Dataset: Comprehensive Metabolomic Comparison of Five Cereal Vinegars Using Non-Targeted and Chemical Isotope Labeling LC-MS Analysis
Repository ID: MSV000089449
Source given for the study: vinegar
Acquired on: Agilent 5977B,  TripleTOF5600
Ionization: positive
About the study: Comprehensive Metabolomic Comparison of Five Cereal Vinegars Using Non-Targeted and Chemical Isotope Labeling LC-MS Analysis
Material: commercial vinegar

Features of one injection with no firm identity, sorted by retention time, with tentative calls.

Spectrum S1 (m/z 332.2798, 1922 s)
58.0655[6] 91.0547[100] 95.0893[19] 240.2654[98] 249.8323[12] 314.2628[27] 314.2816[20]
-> Small ions: 91.0547 C7H7+, 58.0655 C3H8N+.

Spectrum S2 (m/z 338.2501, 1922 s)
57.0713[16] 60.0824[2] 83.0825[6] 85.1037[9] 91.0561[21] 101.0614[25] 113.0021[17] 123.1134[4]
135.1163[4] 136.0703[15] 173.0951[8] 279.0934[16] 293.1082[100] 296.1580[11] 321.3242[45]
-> Tentative composition C20H36NOS+. Much of the strong signal is not assigned to this ion.

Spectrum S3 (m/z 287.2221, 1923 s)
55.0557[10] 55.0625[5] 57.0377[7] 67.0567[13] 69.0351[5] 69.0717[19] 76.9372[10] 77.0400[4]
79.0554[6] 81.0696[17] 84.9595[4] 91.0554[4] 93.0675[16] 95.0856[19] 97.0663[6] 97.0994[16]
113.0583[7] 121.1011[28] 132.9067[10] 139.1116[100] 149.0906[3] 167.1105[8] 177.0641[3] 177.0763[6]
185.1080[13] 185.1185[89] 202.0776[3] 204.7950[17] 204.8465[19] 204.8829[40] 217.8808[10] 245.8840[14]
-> [M+H]+ of C16H30O4; best candidate, uncertain: 2,2,4-Trimethyl-1,3-pentadienol diisobutyrate, CC(C)C(=O)OCC(C)(C)C(OC(=O)C(C)C)C(C)C. This scan alone may not settle the call.
Fragment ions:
  m/z 185.1185 C10H17O3+
  m/z 139.1116 C9H15O+
  m/z 121.1011 C9H13+
  m/z 95.0856 C7H11+
  m/z 91.0554 C7H7+
  m/z 81.0696 C6H9+
  m/z 79.0554 C6H7+
Structure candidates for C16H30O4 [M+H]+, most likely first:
  2,2,4-Trimethyl-1,3-pentadienol diisobutyrate, CC(C)C(=O)OCC(C)(C)C(OC(=O)C(C)C)C(C)C 0.64
  other 0.36
